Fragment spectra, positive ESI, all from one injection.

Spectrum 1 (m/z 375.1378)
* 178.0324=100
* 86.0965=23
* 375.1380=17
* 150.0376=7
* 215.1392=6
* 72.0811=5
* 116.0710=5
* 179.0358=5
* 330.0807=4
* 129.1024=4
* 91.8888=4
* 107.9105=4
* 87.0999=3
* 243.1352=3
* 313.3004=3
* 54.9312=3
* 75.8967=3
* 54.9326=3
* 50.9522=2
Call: Likely formula C19H22N2O4S ([M+H]+, ion C19H23N2O4S+). It comes off at 161 s.
Possible structures for C19H22N2O4S [M+H]+ (probability): CN(C)CCN1C(=O)C(O)C(c2ccc(O)c(O)c2)Sc2ccccc21 (in silico) (0.13); CN(C)CCN1C(=O)C(O)C(c2ccc(O)cc2O)Sc2ccccc21 (in silico) (0.03); CC(=O)OC1C(=O)N(CCN(C)C)c2ccccc2SC1c1ccco1 (in silico) (0.03); other (0.81)
Peak assignments: 72.0811 C4H10N+; 86.0965 C5H12N+; 116.0710 C5H10NO2+; 150.0376 C8H8NS+; 178.0324 C9H8NOS+; 330.0807 C17H16NO4S+ (loss of C2H7N); 375.1380 precursor

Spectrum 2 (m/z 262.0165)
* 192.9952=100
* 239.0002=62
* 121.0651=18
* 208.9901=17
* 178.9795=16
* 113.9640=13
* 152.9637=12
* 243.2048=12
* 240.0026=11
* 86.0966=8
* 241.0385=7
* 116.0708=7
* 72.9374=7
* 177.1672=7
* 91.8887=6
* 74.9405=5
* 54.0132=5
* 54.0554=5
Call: Formula: undetermined. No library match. It comes off at 154 s.

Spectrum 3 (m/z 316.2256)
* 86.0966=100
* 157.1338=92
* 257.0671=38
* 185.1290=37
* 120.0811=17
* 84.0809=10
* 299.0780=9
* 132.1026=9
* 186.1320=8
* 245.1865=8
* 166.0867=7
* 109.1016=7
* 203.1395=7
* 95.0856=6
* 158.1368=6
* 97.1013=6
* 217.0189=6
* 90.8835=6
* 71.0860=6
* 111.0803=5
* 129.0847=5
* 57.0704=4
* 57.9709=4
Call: Fragments with one fitting formula: 166.0867 C9H12NO2+, 132.1026 C6H14NO2+, 120.0811 C8H10N+, 111.0803 C7H11O+, 109.1016 C8H13+, 97.1013 C7H13+, 95.0856 C7H11+, 86.0966 C5H12N+, 84.0809 C5H10N+, 71.0860 C5H11+. Formula: undetermined. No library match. It comes off at 159 s.

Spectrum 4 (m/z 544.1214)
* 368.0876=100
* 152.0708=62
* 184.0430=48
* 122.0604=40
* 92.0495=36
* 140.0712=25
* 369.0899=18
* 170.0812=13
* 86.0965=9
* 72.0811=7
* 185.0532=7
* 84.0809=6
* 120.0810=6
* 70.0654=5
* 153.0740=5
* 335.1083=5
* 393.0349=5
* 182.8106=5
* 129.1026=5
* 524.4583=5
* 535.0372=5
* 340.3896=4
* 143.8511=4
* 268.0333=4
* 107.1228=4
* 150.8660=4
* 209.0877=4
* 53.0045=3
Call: Fragments with one fitting formula: 170.0812 C8H12NO3+, 152.0708 C8H10NO2+, 140.0712 C7H10NO2+, 122.0604 C7H8NO+, 120.0810 C8H10N+, 92.0495 C6H6N+, 86.0965 C5H12N+, 84.0809 C5H10N+, 72.0811 C4H10N+, 70.0654 C4H8N+. Formula candidates: C25H26N3O7S2+ (score 0.23, explains 95%). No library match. It comes off at 166 s.

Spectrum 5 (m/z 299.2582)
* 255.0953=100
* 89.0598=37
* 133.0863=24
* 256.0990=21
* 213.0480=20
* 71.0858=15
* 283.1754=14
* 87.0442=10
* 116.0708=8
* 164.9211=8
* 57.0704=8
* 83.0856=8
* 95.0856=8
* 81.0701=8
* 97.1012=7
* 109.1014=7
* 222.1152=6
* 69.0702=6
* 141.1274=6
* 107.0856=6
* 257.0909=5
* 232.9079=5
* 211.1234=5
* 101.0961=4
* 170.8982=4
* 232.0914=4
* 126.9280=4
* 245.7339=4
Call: Ion formula probably C18H35O3+. It comes off at 162 s.

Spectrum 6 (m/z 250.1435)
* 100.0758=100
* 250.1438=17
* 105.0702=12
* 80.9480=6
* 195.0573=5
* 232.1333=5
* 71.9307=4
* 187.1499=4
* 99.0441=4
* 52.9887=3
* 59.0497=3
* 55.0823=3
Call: Ion formula probably C14H20NO3+. It comes off at 191 s.
Peak assignments: 99.0441 C5H7O2+; 100.0758 C5H10NO+; 105.0702 C8H9+; 232.1333 C14H18NO2+ (loss of H2O); 250.1438 precursor

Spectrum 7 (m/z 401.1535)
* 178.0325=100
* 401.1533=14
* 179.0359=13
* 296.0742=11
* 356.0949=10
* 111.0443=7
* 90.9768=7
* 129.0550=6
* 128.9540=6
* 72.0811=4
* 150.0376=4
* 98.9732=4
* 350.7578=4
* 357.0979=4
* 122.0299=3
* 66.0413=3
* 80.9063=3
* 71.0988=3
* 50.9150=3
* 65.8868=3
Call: Tentatively CC(=O)OC1C(=O)N(CCN(C)C)c2ccccc2SC1c1ccc(O)cc1 (C21H24N2O4S, [M+H]+). Likely class: Benzothiazepines. It comes off at 186 s.
Possible structures for C21H24N2O4S [M+H]+ (probability): CC(=O)OC1C(=O)N(CCN(C)C)c2ccccc2SC1c1ccc(O)cc1 (0.53); N-Desmethyl Diltiazem, CNCCN1C(=O)C(OC(C)=O)C(c2ccc(OC)cc2)Sc2ccccc21 (0.13); other (0.34)
Peak assignments: 72.0811 C4H10N+; 111.0443 C6H7O2+; 129.0550 C6H9O3+; 178.0325 C9H8NOS+; 296.0742 C17H14NO2S+; 356.0949 C19H18NO4S+ (loss of C2H7N); 401.1533 precursor

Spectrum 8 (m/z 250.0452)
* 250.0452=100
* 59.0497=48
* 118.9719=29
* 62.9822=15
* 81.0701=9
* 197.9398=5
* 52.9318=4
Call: Fragments with one fitting formula: 59.0497 C3H7O+. Formula: undetermined. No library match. It comes off at 169 s.

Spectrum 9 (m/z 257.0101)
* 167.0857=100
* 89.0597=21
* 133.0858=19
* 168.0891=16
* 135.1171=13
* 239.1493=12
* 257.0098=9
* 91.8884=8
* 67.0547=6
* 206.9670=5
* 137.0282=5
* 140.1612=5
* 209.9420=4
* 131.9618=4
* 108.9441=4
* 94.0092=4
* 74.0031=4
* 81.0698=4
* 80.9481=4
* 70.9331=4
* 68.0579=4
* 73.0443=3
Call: Fragments with one fitting formula: 67.0547 C5H7+. Formula: undetermined. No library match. It comes off at 208 s.

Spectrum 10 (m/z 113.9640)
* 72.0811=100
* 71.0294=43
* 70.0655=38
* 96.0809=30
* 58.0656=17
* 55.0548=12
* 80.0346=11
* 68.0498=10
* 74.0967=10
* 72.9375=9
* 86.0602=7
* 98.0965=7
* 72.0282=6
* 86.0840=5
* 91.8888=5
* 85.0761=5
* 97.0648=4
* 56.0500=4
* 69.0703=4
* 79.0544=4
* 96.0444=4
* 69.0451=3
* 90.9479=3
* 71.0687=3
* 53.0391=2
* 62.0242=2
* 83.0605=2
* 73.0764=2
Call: Formula: undetermined. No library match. It comes off at 284 s.

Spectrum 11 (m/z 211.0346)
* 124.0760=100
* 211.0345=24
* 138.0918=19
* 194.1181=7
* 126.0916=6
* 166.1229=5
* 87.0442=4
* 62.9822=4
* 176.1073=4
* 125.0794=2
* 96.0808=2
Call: Ion formula probably C8H7N2O5+. Possibly formed in the source. Much of the strong signal is not assigned to this ion. It comes off at 153 s.

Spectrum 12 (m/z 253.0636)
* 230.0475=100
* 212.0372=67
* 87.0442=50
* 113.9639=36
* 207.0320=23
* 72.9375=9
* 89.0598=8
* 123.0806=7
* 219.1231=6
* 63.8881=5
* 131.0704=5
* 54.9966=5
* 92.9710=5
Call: Likely iron adduct ion: FeC10H17N2O2+. It comes off at 197 s.

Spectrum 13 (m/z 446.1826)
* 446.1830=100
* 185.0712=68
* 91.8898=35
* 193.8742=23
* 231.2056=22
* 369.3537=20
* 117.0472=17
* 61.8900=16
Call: Ion formula probably C24H24N5O4+. Another ion of the same compound would help confirm this. It comes off at 196 s.

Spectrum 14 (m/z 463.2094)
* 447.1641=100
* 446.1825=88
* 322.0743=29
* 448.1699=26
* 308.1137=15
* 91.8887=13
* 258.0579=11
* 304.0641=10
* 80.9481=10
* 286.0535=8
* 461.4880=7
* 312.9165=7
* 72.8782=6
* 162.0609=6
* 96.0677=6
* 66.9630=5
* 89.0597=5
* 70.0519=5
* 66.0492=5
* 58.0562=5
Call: Likely formula C24H23N5O4 ([M+NH4]+, ion C24H27N6O4+). Much of the strong signal is not assigned to this ion. It comes off at 196 s.

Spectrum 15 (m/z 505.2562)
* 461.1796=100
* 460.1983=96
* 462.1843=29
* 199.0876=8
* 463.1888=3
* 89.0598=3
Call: Ion formula probably C27H33N6O4+. Much of the strong signal is not assigned to this ion. It comes off at 219 s.

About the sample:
Organism: Homo sapiens
MS platform: Q Exactive
Preparation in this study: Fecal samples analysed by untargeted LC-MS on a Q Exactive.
Material: feces
Clinical group: inflammatory bowel disease
Data set: IBD Stool Samples Metabolomics
